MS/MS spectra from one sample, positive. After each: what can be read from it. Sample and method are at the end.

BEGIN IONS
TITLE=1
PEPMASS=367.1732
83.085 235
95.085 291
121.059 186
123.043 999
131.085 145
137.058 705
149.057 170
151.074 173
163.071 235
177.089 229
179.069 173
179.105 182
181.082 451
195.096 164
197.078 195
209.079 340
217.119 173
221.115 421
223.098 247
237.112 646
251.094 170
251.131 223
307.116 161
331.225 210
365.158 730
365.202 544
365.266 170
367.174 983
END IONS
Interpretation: Tentative composition C17H28NaO7+. The call may need more than this one scan. Eluted at 8.7 min.

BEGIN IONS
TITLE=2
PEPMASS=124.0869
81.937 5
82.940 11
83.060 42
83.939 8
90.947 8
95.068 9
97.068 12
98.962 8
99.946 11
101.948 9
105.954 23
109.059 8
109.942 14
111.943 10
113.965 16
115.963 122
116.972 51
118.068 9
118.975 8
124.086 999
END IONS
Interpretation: Tentative composition C6H10N3+. Eluted at 8.7 min.

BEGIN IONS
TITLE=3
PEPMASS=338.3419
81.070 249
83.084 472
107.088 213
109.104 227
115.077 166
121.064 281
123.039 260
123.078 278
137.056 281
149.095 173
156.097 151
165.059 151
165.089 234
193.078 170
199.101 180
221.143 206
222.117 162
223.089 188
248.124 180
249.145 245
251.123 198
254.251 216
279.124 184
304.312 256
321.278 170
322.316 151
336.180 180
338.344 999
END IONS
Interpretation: Tentative composition C22H44NO+. A better scan would help confirm this. Some main peaks are unassigned, so the spectrum may be mixed. Eluted at 8.7 min.

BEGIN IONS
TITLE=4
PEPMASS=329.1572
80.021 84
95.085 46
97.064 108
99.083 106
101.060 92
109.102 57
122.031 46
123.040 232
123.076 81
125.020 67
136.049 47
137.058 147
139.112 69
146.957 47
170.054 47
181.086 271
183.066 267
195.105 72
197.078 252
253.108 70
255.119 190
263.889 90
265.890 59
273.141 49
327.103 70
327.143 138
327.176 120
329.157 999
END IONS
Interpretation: Tentative composition C14H26NaO7+. This ion alone may not settle the call. Eluted at 9.0 min.

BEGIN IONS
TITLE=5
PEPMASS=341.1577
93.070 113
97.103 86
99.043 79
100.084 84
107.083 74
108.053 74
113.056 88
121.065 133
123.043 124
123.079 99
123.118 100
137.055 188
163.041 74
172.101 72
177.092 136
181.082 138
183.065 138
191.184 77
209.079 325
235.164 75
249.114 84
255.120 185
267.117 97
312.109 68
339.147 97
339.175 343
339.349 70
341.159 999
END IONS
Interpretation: Tentative composition C15H26NaO7+. The call may need more than this one scan. Eluted at 8.7 min.

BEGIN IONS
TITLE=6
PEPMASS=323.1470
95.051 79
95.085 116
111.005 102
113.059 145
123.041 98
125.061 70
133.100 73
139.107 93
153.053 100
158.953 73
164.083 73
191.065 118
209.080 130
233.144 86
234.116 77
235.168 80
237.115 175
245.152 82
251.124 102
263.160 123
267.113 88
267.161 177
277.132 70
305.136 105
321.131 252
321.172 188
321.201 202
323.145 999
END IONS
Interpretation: Losses from the precursor: H2O to 305.136. Small ions: 95.085 C7H11+. No confident formula. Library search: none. Eluted at 9.0 min.

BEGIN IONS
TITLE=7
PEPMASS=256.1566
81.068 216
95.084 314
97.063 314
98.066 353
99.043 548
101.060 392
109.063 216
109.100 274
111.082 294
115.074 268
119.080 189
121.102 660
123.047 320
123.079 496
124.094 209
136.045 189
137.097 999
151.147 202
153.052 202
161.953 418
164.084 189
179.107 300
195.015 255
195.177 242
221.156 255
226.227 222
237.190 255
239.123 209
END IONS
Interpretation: Tentative composition C13H22NO4+. A better scan would help confirm this. Eluted at 8.9 min.

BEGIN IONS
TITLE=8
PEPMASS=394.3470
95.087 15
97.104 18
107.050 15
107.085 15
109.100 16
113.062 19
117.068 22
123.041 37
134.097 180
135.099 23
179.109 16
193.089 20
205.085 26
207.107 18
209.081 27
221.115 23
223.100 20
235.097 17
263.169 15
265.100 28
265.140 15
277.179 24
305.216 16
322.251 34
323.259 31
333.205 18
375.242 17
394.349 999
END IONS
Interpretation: Likely DODPA, CC(C)(C)CC(C)(C)c1ccc(Nc2ccc(C(C)(C)CC(C)(C)C)cc2)cc1 (C28H43N, [M+H]+). Eluted at 8.8 min.

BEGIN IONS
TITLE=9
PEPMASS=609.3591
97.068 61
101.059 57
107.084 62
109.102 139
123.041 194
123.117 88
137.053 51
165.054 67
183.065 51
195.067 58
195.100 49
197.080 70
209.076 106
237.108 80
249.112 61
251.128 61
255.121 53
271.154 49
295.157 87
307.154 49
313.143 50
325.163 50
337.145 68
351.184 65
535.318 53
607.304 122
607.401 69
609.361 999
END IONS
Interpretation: Small ions: 123.117 C9H15+, 109.102 C8H13+. No confident formula. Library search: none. Eluted at 9.0 min.

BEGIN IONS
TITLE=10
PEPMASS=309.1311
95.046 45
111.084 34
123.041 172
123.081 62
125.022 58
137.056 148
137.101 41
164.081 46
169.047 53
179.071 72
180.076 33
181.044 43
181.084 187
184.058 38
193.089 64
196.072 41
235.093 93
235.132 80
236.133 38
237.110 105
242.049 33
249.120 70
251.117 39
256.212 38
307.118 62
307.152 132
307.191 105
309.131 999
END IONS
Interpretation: Small ions: 123.081 C8H11O+. No confident formula. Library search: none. Eluted at 8.8 min.

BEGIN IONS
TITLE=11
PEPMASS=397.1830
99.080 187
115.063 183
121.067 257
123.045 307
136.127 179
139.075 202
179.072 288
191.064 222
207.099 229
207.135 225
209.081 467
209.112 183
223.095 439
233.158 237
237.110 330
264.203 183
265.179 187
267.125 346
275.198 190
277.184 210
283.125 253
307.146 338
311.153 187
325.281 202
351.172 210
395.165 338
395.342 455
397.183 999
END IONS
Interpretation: Tentative composition C18H30NaO8+. The call may need more than this one scan. Eluted at 9.0 min.

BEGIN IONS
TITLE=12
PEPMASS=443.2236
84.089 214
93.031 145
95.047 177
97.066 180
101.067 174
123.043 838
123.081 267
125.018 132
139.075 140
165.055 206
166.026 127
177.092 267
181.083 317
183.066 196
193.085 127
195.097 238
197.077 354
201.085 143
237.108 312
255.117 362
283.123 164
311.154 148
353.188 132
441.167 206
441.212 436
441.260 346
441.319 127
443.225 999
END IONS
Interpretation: Small ions: 123.081 C8H11O+. No confident formula. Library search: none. Eluted at 8.9 min.

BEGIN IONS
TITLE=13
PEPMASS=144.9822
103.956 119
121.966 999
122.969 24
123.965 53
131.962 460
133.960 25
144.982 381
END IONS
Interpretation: Likely inorganic or metal-containing ion. Eluted at 9.0 min.

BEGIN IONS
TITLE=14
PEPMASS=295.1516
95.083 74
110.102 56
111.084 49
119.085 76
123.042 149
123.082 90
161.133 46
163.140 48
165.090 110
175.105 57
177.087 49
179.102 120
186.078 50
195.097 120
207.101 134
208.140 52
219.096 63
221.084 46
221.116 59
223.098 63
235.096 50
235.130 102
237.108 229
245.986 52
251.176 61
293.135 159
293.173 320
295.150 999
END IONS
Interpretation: Losses from the precursor: C2H4O2 to 235.130. No confident formula. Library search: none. Eluted at 9.0 min.

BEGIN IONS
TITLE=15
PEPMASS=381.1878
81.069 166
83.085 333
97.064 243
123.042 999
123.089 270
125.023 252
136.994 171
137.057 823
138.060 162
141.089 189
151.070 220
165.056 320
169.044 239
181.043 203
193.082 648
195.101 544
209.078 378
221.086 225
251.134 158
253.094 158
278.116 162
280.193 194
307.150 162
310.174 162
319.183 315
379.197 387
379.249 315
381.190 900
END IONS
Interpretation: Tentative composition C18H30NaO7+. The call may need more than this one scan. Eluted at 8.7 min.

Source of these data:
MS platform: maXis
Sample metadata: run type: blank; method: maXis
Data set: UCSF E lenta cultures of 30 isolates
MassIVE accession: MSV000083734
